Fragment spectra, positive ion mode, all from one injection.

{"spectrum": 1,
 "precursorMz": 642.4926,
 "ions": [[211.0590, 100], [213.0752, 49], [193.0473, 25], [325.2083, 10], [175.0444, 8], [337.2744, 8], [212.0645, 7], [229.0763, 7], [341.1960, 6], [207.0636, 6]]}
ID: Ion C36H68NO8+, likely [M+NH4]+ of C36H64O8; structure open. Another ion of the same compound would help confirm this. RT 10.4 min.
Annotated peaks: 341.1960 C18H29O6+ | 337.2744 C21H37O3+ | 213.0752 C10H13O5+ | 211.0590 C10H11O5+

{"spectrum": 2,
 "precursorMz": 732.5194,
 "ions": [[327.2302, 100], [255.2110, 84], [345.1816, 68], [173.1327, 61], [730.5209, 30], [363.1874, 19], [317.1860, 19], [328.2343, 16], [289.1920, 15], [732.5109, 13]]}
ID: Ion formula C46H70NO6+; adduct and structure open. This scan alone may not settle the call. RT 10.4 min.
Possible structures for C46H66O6 [M+NH4]+ (probability): CC(C)c1ccc2c(c1)CCC1C(C)(C(=O)OCC(O)CCC(O)COC(=O)C3(C)CCCC4(C)c5ccc(C(C)C)cc5CCC34)CCCC21C, p=0.06 | CC(C)c1ccc2c(c1)CCC1C(C)(C(=O)OCCOCCOCCOC(=O)C3(C)CCCC4(C)c5ccc(C(C)C)cc5CCC34)CCCC21C, p=0.04 | not listed, p=0.90
Annotated peaks: 732.5109 C46H70NO6+ (precursor) | 327.2302 C22H31O2+ | 255.2110 C19H27+ | 173.1327 C13H17+

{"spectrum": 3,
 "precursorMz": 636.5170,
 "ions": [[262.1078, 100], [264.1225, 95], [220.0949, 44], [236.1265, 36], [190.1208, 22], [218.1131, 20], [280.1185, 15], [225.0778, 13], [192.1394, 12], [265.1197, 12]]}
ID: Tentative composition C38H70NO6+. This scan alone may not settle the call. RT 10.5 min.
Annotated peaks: 280.1185 C14H18NO5+ | 264.1225 C14H18NO4+ | 262.1078 C14H16NO4+

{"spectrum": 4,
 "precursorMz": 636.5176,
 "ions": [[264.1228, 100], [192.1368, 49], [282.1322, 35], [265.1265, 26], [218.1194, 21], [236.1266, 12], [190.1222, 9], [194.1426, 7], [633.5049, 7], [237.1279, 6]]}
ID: Tentative composition C38H70NO6+. This scan alone may not settle the call. RT 10.5 min.
Annotated peaks: 282.1322 C14H20NO5+ | 264.1228 C14H18NO4+ | 237.1279 C17H17O+ | 190.1222 C12H16NO+

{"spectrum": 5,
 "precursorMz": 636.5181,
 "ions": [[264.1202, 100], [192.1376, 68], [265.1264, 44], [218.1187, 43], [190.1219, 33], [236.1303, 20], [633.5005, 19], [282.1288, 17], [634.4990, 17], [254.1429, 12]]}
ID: Tentative composition C38H70NO6+. This scan alone may not settle the call. RT 10.5 min.

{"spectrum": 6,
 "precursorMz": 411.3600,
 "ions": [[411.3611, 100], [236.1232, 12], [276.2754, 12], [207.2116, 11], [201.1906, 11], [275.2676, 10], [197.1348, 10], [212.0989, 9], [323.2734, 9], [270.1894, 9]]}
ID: Tentative composition C29H47O+. This scan alone may not settle the call. RT 10.6 min.

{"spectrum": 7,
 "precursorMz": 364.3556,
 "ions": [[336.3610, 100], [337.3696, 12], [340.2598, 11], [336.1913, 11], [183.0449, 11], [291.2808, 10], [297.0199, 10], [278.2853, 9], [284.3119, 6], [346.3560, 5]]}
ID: Mass differences fit CO to 336.3610. Ranked ion formulas (unconfirmed): C24H46NO+, score 0.23. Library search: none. RT 10.6 min.

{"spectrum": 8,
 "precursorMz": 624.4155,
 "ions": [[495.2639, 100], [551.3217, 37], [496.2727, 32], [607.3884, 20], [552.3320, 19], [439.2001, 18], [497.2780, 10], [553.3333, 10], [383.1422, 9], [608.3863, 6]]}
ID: Tentative composition C38H59NO4P+. Another ion of the same compound would help confirm this. RT 10.6 min.
Annotated peaks: 608.3863 C37H55NO4P+ loss of CH4 | 607.3884 C38H56O4P+ loss of NH3 | 496.2727 C30H41O4P+• | 495.2639 C30H40O4P+

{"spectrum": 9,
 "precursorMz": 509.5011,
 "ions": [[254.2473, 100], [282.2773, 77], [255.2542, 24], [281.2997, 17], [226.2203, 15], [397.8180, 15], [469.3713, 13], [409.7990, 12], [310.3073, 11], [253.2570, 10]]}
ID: Tentative composition C32H65N2O2+. This scan alone may not settle the call. RT 10.6 min.

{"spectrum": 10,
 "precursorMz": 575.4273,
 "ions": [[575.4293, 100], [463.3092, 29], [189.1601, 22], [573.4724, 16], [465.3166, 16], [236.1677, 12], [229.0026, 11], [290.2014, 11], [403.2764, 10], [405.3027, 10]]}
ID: Tentative composition C33H60NaO6+. This scan alone may not settle the call. RT 10.7 min.

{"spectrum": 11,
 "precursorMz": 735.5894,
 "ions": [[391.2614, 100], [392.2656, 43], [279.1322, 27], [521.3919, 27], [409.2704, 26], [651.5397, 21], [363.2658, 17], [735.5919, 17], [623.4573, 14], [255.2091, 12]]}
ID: Ranked ion formulas (unconfirmed): C43H79N2O7+, score 0.09. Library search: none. RT 10.7 min.

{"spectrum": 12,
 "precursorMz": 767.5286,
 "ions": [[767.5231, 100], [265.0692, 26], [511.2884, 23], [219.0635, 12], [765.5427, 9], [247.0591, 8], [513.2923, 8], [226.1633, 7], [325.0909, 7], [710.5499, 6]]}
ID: Tentative composition C41H76NaO11+. Another ion of the same compound would help confirm this. RT 10.9 min.

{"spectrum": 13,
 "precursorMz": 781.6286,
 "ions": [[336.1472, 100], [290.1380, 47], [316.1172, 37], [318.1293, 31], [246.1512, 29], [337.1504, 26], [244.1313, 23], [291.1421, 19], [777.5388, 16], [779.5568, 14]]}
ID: Tentative composition C45H85N2O8+. Another ion of the same compound would help confirm this. RT 10.9 min.

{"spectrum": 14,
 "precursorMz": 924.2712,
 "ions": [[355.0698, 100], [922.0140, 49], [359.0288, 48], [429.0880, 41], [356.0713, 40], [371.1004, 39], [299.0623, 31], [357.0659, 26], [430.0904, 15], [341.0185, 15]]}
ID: Likely siloxane background ion. RT 11.0 min.

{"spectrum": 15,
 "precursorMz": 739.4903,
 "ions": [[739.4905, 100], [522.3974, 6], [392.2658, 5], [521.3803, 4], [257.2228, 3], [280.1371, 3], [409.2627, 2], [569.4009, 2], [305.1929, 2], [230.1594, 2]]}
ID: Tentative composition C41H72O9P+. Another ion of the same compound would help confirm this. RT 11.0 min.

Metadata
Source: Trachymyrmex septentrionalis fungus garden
Acquired on: maXis
Method: C18 reversed phase, ESI, maXis Q-TOF
Material: fungus garden
Extract: dichloromethane/methanol
Data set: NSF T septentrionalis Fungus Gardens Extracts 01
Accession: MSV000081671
